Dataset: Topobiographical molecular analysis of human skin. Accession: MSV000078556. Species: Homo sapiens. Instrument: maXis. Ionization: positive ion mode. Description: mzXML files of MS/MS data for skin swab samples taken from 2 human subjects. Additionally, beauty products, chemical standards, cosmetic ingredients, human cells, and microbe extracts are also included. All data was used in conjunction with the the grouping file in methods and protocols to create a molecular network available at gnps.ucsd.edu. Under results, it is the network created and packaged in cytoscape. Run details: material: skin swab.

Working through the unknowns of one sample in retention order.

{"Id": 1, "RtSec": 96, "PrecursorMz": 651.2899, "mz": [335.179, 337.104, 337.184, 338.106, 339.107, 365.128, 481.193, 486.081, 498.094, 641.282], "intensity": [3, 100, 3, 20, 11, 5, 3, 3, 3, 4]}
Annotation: Tentative composition C38H44NaO8+. This ion alone may not settle the call. Confidence 0.52.

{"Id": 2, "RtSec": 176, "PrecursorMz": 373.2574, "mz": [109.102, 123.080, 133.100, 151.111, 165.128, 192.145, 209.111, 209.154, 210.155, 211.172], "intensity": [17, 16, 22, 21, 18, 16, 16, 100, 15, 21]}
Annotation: Tentative composition C20H37O6+. Confidence 0.60.

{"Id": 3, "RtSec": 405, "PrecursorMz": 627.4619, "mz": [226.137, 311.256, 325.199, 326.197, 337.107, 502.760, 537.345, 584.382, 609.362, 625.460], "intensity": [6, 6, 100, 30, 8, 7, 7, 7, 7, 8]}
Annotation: [M+H]+ of C32H66O11; a weak lead is CCCCCCCCCCCCOCCOCCOCCOCCOCCOCCOCCOCCOCCOCCO or something close to it. This scan alone may not settle the call. Confidence 0.59.
Structure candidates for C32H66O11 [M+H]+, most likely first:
  CCCCCCCCCCCCOCCOCCOCCOCCOCCOCCOCCOCCOCCOCCO: 59%
  other: 41%

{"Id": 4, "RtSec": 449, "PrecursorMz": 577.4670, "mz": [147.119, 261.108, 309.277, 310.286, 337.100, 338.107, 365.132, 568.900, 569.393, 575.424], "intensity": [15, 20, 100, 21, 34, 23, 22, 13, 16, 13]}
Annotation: Tentative composition C32H65O8+. This ion alone may not settle the call.
